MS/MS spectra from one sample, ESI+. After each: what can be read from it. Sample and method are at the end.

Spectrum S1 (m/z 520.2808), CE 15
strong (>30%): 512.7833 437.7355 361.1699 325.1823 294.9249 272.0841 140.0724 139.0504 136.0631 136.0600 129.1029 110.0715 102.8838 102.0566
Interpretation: Fragments with one fitting formula: 139.0504 C6H7N2O2+, 129.1029 C6H13N2O+. No confident formula. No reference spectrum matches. The spectrum may be mixed. Retention time: 5.9 min.

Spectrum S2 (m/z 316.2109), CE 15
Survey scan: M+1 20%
strong (>30%): 123.1175 [C9H15+] 102.0920 [C5H12NO+]
medium (5-30%): 316.2113 [precursor] 128.1069 [C7H14NO+] 115.0389 [C5H7O3+] 103.0944
weak (<5%): 259.8458 189.8666 185.1759 184.1682 169.0888 161.0638 120.0823 110.0977
Interpretation: Ion C16H30NO5+, likely [M+H]+ of C16H29NO5; structure open. Likely class: Fatty Acyls. Retention time: 6.2 min.
Structure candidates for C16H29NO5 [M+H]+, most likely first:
COC(=O)CCC(=O)OCCN1C(C)(C)CC(O)CC1(C)C: 11%
CC1(C)CC(OC(=O)CCCC(=O)O)CC(C)(C)N1CCO (in silico): 3%
COC(=O)CCC(=O)OC1CC(C)(C)N(CCO)C(C)(C)C1 (in silico): 3%
not listed: 83%

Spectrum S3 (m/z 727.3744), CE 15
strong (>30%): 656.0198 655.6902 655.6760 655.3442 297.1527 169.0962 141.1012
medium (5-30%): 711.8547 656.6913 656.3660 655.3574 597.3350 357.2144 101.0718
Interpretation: Reads as multiply charged ion. This ion alone may not settle the call. The spectrum may be mixed. Retention time: 6.2 min.

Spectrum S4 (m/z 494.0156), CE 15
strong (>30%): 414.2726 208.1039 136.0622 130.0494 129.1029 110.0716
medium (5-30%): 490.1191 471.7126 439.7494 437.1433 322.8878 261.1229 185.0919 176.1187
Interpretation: Fragments with one fitting formula: 130.0494 C5H8NO3+, 129.1029 C6H13N2O+. No confident formula. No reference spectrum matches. The spectrum may be mixed. Retention time: 5.9 min.

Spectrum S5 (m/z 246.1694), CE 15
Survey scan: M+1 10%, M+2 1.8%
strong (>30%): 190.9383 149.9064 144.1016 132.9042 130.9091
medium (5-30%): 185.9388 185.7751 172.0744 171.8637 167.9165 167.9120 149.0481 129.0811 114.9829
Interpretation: Best ion formula, uncertain: C12H24NO4+. A better scan would help confirm this. Some main peaks are unassigned, so the spectrum may be mixed. Retention time: 5.7 min.

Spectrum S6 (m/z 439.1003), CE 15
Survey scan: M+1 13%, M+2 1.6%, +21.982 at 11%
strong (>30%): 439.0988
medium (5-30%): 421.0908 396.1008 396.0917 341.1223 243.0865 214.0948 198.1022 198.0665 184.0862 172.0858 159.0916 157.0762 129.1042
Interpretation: Mass differences fit H2O to 421.0908. Fragments with one fitting formula: 159.0916 C10H11N2+, 157.0762 C10H9N2+. No confident formula. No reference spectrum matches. Retention time: 5.9 min.

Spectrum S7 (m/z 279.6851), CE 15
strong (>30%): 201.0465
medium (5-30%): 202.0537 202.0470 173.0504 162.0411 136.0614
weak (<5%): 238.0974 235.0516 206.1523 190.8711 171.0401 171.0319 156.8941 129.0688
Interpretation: Reads as multiply charged ion. This ion alone may not settle the call. The spectrum may be mixed. Retention time: 5.6 min.

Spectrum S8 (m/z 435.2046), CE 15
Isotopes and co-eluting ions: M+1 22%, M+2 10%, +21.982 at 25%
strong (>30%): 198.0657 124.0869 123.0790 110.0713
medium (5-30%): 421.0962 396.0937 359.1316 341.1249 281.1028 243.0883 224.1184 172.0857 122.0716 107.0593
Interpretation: Fragments with one fitting formula: 124.0869 C6H10N3+, 110.0713 C5H8N3+. Formula candidates: C21H31N4O4S+ 0.17. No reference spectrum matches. Retention time: 6.1 min.

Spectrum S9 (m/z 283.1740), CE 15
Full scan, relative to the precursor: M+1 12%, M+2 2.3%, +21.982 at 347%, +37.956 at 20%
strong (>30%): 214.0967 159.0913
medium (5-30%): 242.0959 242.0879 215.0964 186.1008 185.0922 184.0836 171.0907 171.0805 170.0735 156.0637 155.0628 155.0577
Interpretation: No confident formula. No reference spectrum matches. Retention time: 5.8 min.

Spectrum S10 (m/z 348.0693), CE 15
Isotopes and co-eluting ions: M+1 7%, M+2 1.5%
strong (>30%): 136.0621 [C5H6N5+]
weak (<5%): 346.1972 246.1862 232.0845 222.8439 204.8336 194.1033 144.0588 138.9138 137.0664 137.0454 119.0370 119.0330 109.0516
Interpretation: Likely adenosine 5'-monophosphate, Nc1ncnc2c1ncn2C1OC(COP(=O)(O)O)C(O)C1O or a close isomer (C10H14N5O7P, [M+H]+). Retention time: 6.0 min.
Structure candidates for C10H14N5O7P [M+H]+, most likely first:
adenosine 5'-monophosphate, Nc1ncnc2c1ncn2C1OC(COP(=O)(O)O)C(O)C1O: 28%
3'-AMP, Nc1ncnc2c1ncn2C1OC(CO)C(OP(=O)(O)O)C1O: 5%
2'-Adenylic acid, Nc1ncnc2c1ncn2C1OC(CO)C(O)C1OP(=O)(O)O: 4%
not listed: 63%

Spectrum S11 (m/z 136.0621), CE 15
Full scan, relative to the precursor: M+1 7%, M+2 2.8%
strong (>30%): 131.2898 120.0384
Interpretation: The ion is C3H11N3OP+. Possibly formed in the source. Some main peaks are unassigned, so the spectrum may be mixed. Retention time: 6.2 min.

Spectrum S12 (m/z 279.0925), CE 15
strong (>30%): 279.0917 [precursor] 201.0474 [C12H10OP+ loss of C6H6]
medium (5-30%): 202.0470 201.0417 183.0354 173.0541 171.0345 153.0703
weak (<5%): 219.0567 174.0562 136.9324 128.0615 120.0813 109.9707
Interpretation: [M+H]+ of C18H15OP; best candidate, uncertain: Triphenylphosphine oxide, O=P(c1ccccc1)(c1ccccc1)c1ccccc1. Likely class: Benzene and substituted derivatives. A better scan would help confirm this. The spectrum may be mixed. Retention time: 5.6 min.
Structure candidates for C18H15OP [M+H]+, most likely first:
Triphenylphosphine oxide, O=P(c1ccccc1)(c1ccccc1)c1ccccc1: 67%
not listed: 33%

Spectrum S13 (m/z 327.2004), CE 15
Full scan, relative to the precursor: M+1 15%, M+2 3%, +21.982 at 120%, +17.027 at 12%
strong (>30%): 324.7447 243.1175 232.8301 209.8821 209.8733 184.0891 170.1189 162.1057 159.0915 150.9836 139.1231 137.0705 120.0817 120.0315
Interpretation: Fragments with one fitting formula: 139.1231 C8H15N2+. No confident formula. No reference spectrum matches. Retention time: 6.2 min.

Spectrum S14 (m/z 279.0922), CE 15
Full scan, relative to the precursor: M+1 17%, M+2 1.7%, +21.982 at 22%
strong (>30%): 279.0918 [precursor] 201.0460 [C12H10OP+ loss of C6H6]
medium (5-30%): 173.0521 171.0363 128.0634
weak (<5%): 202.0496 174.0558 133.0190 131.9175 130.0717 128.0586 127.0523 120.0827 120.0611
Interpretation: [M+H]+ of C18H15OP; best candidate, uncertain: Triphenylphosphine oxide, O=P(c1ccccc1)(c1ccccc1)c1ccccc1. Likely class: Benzene and substituted derivatives. A better scan would help confirm this. Retention time: 6.1 min.
Structure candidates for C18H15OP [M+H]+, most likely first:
Triphenylphosphine oxide, O=P(c1ccccc1)(c1ccccc1)c1ccccc1: 70%
not listed: 30%

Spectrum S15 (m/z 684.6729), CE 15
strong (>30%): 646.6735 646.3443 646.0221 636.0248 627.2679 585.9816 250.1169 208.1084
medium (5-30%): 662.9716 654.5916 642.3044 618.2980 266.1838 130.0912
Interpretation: Reads as multiply charged ion. This ion alone may not settle the call. The spectrum may be mixed. Retention time: 6.0 min.

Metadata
Mass spectrometer: Waters SYNAPT G2-S
